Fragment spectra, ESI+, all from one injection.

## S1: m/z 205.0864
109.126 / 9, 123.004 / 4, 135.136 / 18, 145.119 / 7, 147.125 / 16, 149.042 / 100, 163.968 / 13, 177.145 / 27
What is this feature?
Ion formula C12H13O3+; adduct and structure open. May be an in-source fragment. Some main peaks are unassigned, so the spectrum may be mixed. It comes off at 742 s.

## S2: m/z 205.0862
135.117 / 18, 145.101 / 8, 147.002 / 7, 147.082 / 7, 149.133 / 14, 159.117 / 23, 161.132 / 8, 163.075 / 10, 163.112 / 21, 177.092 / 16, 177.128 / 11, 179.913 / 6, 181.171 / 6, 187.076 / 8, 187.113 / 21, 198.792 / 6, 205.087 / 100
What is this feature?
Best ion formula, uncertain: C12H13O3+. This scan alone may not settle the call. It comes off at 751 s.

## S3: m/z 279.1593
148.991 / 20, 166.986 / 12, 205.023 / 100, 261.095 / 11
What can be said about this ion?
Ion formula C16H23O4+; adduct and structure open. This scan alone may not settle the call. Some main peaks are unassigned, so the spectrum may be mixed. It comes off at 724 s.

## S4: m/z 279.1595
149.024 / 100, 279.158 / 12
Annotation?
[M+H]+ of C16H22O4; probably Dibutyl phthalate, CCCCOC(=O)c1ccccc1C(=O)OCCCC or a near isomer. Likely class: Benzene and substituted derivatives. Estimated probability 0.71. It comes off at 736 s.
Annotated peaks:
  149.024 C8H5O3+
  279.158 C16H23O4+ precursor
Possible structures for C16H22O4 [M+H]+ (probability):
  Dibutyl phthalate, CCCCOC(=O)c1ccccc1C(=O)OCCCC (0.71)
  Octyl hydrogen phthalate, CCCCCCCCOC(=O)c1ccccc1C(=O)O (0.04)
  Diisobutyl phthalate, CC(C)COC(=O)c1ccccc1C(=O)OCC(C)C (0.03)
  not listed (0.22)

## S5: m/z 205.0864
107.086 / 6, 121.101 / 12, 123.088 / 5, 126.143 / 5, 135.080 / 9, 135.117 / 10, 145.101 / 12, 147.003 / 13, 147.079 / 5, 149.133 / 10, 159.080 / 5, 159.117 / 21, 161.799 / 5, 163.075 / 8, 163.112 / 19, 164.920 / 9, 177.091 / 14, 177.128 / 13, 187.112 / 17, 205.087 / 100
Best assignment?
Best ion formula, uncertain: C12H13O3+. This scan alone may not settle the call. It comes off at 741 s.

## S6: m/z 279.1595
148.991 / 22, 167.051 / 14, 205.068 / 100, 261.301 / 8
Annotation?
Ion formula C16H23O4+; adduct and structure open. This scan alone may not settle the call. Some main peaks are unassigned, so the spectrum may be mixed. It comes off at 715 s.

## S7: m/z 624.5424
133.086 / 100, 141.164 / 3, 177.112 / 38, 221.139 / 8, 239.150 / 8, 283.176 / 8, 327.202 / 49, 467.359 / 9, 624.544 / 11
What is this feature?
Best ion formula, uncertain: C34H74NO8+. Estimated probability 0.52. It comes off at 760 s.
Annotated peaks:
  239.150 C10H23O6+
  283.176 C12H27O7+
  327.202 C14H31O8+
  467.359 C24H51O8+
  624.544 C34H74NO8+ precursor
Possible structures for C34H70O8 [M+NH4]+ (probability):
  CCCCCCCCCCOCCOCCOCCOCCOCCOCCOCCOCCCCCCCCCC (0.29)
  not listed (0.71)

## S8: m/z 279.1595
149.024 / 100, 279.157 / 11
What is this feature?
[M+H]+ of C16H22O4; a weak lead is Dibutyl phthalate, CCCCOC(=O)c1ccccc1C(=O)OCCCC or something close to it. Likely class: Benzene and substituted derivatives. Estimated probability 0.51. It comes off at 757 s.
Annotated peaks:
  149.024 C8H5O3+
  279.157 C16H23O4+ precursor
Possible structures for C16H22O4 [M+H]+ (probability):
  Dibutyl phthalate, CCCCOC(=O)c1ccccc1C(=O)OCCCC (0.51)
  Diisobutyl phthalate, CC(C)COC(=O)c1ccccc1C(=O)OCC(C)C (0.07)
  MEHP, CCCCC(CC)COC(=O)c1ccccc1C(=O)O (0.05)
  not listed (0.37)

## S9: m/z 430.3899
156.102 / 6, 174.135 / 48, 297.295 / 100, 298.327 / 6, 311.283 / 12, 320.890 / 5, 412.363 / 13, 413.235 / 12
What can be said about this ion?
Ion formula C25H52NO4+; adduct and structure open. This scan alone may not settle the call. It comes off at 745 s.

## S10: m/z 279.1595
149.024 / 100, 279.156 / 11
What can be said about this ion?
[M+H]+ of C16H22O4; a weak lead is Dibutyl phthalate, CCCCOC(=O)c1ccccc1C(=O)OCCCC or something close to it. Likely class: Benzene and substituted derivatives. Estimated probability 0.52. It comes off at 714 s.
Annotated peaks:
  149.024 C8H5O3+
  279.156 C16H23O4+ precursor
Possible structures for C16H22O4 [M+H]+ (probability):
  Dibutyl phthalate, CCCCOC(=O)c1ccccc1C(=O)OCCCC (0.52)
  Diisobutyl phthalate, CC(C)COC(=O)c1ccccc1C(=O)OCC(C)C (0.05)
  Octyl hydrogen phthalate, CCCCCCCCOC(=O)c1ccccc1C(=O)O (0.05)
  not listed (0.38)

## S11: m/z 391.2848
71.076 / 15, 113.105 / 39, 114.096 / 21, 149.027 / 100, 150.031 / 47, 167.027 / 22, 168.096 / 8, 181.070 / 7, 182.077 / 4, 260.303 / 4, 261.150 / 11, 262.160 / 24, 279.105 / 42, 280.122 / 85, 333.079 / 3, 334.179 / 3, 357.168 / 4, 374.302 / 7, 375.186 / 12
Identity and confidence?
C24H39O4+; most likely C24H38O4 as [M+H]+. No structure assigned. Some main peaks are unassigned, so the spectrum may be mixed. It comes off at 732 s.

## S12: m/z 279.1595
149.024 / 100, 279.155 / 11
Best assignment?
[M+H]+ of C16H22O4; a weak lead is Dibutyl phthalate, CCCCOC(=O)c1ccccc1C(=O)OCCCC or something close to it. Likely class: Benzene and substituted derivatives. Estimated probability 0.51. It comes off at 747 s.
Annotated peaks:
  149.024 C8H5O3+
Possible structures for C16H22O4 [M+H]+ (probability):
  Dibutyl phthalate, CCCCOC(=O)c1ccccc1C(=O)OCCCC (0.51)
  Diisobutyl phthalate, CC(C)COC(=O)c1ccccc1C(=O)OCC(C)C (0.05)
  Octyl hydrogen phthalate, CCCCCCCCOC(=O)c1ccccc1C(=O)O (0.04)
  not listed (0.40)

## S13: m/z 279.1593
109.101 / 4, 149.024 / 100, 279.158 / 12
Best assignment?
[M+H]+ of C16H22O4; a weak lead is Dibutyl phthalate, CCCCOC(=O)c1ccccc1C(=O)OCCCC or something close to it. Likely class: Benzene and substituted derivatives. Estimated probability 0.51. It comes off at 723 s.
Annotated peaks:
  149.024 C8H5O3+
  279.158 C16H23O4+ precursor
Possible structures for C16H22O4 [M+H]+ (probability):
  Dibutyl phthalate, CCCCOC(=O)c1ccccc1C(=O)OCCCC (0.51)
  Diisobutyl phthalate, CC(C)COC(=O)c1ccccc1C(=O)OCC(C)C (0.07)
  MEHP, CCCCC(CC)COC(=O)c1ccccc1C(=O)O (0.05)
  not listed (0.37)

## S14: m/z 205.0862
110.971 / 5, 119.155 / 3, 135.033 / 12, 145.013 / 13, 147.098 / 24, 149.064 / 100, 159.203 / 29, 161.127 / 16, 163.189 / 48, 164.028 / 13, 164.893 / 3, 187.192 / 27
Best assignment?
Best ion formula, uncertain: C12H13O3+. This scan alone may not settle the call. Some main peaks are unassigned, so the spectrum may be mixed. It comes off at 752 s.

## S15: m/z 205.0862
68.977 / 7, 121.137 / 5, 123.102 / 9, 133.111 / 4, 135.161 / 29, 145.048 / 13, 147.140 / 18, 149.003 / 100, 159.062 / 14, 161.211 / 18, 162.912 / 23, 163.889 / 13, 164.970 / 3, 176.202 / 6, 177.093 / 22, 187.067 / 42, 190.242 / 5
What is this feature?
Best ion formula, uncertain: C12H13O3+. This scan alone may not settle the call. Some main peaks are unassigned, so the spectrum may be mixed. It comes off at 733 s.

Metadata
Sample origin: Homo sapiens
Acquired on: LTQ Velos ETD
Clinical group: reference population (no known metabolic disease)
Material: cerebrospinal fluid
Method: lipidomics LC-MS/MS positive mode
Data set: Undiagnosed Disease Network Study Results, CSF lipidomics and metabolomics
